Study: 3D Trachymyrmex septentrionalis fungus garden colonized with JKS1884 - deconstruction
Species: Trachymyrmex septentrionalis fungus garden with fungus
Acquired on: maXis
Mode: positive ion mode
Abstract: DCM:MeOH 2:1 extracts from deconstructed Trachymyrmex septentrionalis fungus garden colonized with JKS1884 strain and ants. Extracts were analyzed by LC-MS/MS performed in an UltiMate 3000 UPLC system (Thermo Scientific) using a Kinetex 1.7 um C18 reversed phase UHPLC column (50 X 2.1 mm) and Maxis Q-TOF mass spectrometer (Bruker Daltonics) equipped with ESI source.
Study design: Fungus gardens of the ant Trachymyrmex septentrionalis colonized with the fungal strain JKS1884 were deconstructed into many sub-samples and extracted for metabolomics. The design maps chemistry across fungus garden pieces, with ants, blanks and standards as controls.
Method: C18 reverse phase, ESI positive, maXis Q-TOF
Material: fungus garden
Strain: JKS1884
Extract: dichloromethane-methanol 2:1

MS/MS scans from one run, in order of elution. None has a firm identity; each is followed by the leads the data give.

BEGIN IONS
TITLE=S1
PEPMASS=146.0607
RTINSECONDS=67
117.0576 13 C8H7N+•
118.0644 7 C8H8N+ (loss of CO)
120.0892 6
128.0502 5 C9H6N+ (loss of H2O)
146.0618 100 precursor
END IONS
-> Tentative composition C9H8NO+. A better scan would help confirm this.

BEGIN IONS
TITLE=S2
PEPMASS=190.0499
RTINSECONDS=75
116.0500 17 C8H6N+ (loss of C2H2O3)
134.0585 4
144.0447 14 C9H6NO+ (loss of CH2O2)
162.0554 100 C9H8NO2+ (loss of CO)
163.0581 9
END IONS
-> [M+H]+ of C10H7NO3, probably Kynurenic acid, O=C(O)c1cc(=O)c2ccccc2[nH]1. Class: Quinolines and derivatives.
Ranked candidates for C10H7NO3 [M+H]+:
- 0.80 Kynurenic acid, O=C(O)c1cc(=O)c2ccccc2[nH]1
- 0.05 8-hydroxy-2-quinolinecarboxylic acid, O=C(O)c1ccc2cccc(O)c2n1
- 0.15 other

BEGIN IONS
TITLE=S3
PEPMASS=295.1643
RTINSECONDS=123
95.0711 5
116.0745 5
118.0629 5
119.0488 24 C8H7O+ (loss of C7H16N2O3)
127.0534 11
136.0752 100 C8H10NO+ (loss of C7H13NO3)
137.0826 4
141.0646 5
142.1229 4 C8H16NO+ (loss of C7H7NO3)
151.0873 4 C8H11N2O+ (loss of C7H12O3)
178.0536 9
181.0473 4
181.0950 5
188.0819 5
203.0782 5
205.0757 5
215.1005 7
219.1078 5
222.0071 5
233.1157 5
236.0460 5
END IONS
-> [M+H]+ of C15H22N2O4; a weak lead is H-Tyr-Ile-OH, CCC(C)C(NC(=O)C(N)Cc1ccc(O)cc1)C(=O)O or something close to it.

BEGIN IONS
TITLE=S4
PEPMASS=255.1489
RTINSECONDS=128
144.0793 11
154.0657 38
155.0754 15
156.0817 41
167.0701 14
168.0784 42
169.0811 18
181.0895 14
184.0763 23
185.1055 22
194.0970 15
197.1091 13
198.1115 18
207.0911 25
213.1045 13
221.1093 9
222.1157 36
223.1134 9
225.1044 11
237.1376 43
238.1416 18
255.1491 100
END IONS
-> Small ions: 156.0817 C11H10N+.

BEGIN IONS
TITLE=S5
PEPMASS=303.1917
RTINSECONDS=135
98.0981 27
102.9742 4
109.0983 4
111.0754 4
113.0360 5
130.0842 4
138.0207 4
143.1250 6
144.1022 100 C7H14NO2+ (loss of C7H13NO3)
145.1075 7
158.1164 27
160.1237 6
163.0844 5
172.0956 9
174.9692 4
177.1295 4
192.0647 4
207.0038 5
213.8858 4
216.0683 4
255.0470 4
277.0330 4
END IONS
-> Likely formula C14H26N2O5 ([M+H]+, ion C14H27N2O5+). A better scan would help confirm this.

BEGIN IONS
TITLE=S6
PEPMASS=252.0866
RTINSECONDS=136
98.9785 4
123.0469 5
144.0926 5
145.0248 3
151.0436 5
166.0490 10
175.1492 3
178.0502 100 C9H8NO3+ (loss of C3H6O2)
179.0555 17
188.9805 3
192.0709 5
195.1368 5
206.0815 38 C11H12NO3+ (loss of CH2O2)
207.0853 4
209.0186 3
216.0657 3
219.0188 4
222.1142 3
233.0067 3
234.0724 8
234.9393 4
235.0588 3
END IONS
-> Tentative composition C12H14NO5+. A better scan would help confirm this.

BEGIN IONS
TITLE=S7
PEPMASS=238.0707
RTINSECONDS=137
121.0325 3
123.0445 16 C7H7O2+ (loss of C4H5NO3)
143.0884 3
149.0245 13 C8H5O3+ (loss of C3H7NO2)
151.0395 11 C8H7O3+ (loss of C3H5NO2)
163.0406 7
164.0342 11 C8H6NO3+ (loss of C3H6O2)
164.0753 4
165.0351 4
165.0551 8 C9H9O3+ (loss of C2H3NO2)
166.0503 4 C8H8NO3+ (loss of C3H4O2)
175.0380 9
190.0516 3
192.0654 100 C10H10NO3+ (loss of CH2O2)
193.0719 6
194.0710 3
END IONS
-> Likely formula C11H11NO5 ([M+H]+, ion C11H12NO5+). A better scan would help confirm this.

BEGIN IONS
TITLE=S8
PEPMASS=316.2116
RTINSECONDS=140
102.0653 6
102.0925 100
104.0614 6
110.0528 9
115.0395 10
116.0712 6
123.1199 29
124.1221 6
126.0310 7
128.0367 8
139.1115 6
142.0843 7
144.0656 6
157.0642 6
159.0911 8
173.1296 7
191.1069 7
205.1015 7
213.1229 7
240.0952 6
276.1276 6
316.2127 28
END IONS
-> The ion is C16H30NO5+. A better scan would help confirm this.

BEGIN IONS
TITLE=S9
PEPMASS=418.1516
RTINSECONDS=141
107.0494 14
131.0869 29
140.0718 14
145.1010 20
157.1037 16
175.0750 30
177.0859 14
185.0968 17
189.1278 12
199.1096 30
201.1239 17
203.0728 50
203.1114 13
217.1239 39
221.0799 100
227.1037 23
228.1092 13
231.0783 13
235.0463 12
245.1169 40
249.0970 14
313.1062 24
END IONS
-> Small ions: 145.1010 C11H13+.

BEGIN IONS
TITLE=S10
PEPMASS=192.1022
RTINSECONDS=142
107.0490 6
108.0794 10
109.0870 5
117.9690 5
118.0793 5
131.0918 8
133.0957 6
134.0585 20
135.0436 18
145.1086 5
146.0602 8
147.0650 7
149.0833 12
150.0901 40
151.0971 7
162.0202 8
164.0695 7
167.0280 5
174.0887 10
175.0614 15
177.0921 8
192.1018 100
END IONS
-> The ion is C11H14NO2+.

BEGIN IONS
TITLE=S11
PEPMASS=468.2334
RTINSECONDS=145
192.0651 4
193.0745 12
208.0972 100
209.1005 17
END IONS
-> Formula candidates: C23H38N3O3S2+, score 0.09.

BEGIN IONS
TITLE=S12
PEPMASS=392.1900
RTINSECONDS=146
104.0614 10 C8H8+•
114.1057 16
119.0714 9 C5H11O3+
120.0813 34 C8H10N+
121.0875 8
140.0753 7
150.0524 9
184.1009 9
198.0488 11
206.0803 17 C9H10N4O2+•
216.1288 8
232.0642 8
234.0772 100 C12H12NO4+ (loss of C6H14N4O)
235.0788 16
237.1896 8
245.0419 7
249.1167 7
312.1341 8 C17H18N3O3+ (loss of CH8N2O2)
333.1433 31
364.1964 8
375.1605 9
392.1910 68 precursor
END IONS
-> Likely formula C18H25N5O5 ([M+H]+, ion C18H26N5O5+). A better scan would help confirm this.
Ranked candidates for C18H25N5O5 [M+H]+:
- 0.31 Estatin A, N=C(N)NCCCCNC(=O)C(Cc1ccccc1)NC(=O)C1OC1C(=O)O
- 0.10 NCCCCN=C(N)NC(=O)C(Cc1ccccc1)NC(=O)C1OC1C(=O)O
- 0.59 other

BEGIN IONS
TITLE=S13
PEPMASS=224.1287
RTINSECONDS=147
108.0607 10
117.0583 11 C8H7N+•
121.0670 6
123.0812 6 C8H11O+ (loss of C4H7NO2)
132.0818 8 C9H10N+ (loss of C3H8O3)
133.0677 11
133.0909 16
134.0595 13 C8H8NO+ (loss of C4H10O2)
135.0409 5
135.0795 20
136.0513 7
139.0300 6
141.0567 5
149.0857 37
151.0766 100 C9H11O2+ (loss of C3H7NO)
152.0767 13
164.1078 75 C10H14NO+ (loss of C2H4O2)
165.0874 6
165.1083 10
176.1600 5
193.0884 10
197.0450 7
END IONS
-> The ion is C12H18NO3+. A better scan would help confirm this.

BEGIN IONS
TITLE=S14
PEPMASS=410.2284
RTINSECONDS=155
114.0953 6
135.0523 7
135.0701 12
140.0702 14 C7H10NO2+
142.1062 8
150.0912 100 C9H12NO+
151.0935 17
169.1410 9
172.9566 7
197.1252 11
215.1350 16
217.0533 6
219.1047 5
233.0854 5
233.1480 21
234.0333 6
235.1092 6 C12H15N2O3+ (loss of C8H17NO3)
246.0321 6
265.1411 6 C10H21N2O6+ (loss of C10H11N)
343.1305 7
345.1494 8
361.0835 6
END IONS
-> Tentative composition C20H32N3O6+.

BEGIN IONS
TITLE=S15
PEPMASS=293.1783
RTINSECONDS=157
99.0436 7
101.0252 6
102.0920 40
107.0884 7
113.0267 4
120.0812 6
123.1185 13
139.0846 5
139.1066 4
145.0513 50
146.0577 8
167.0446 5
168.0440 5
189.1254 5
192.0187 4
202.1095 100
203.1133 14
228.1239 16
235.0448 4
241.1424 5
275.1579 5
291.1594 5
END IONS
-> Small ions: 120.0812 C8H10N+.
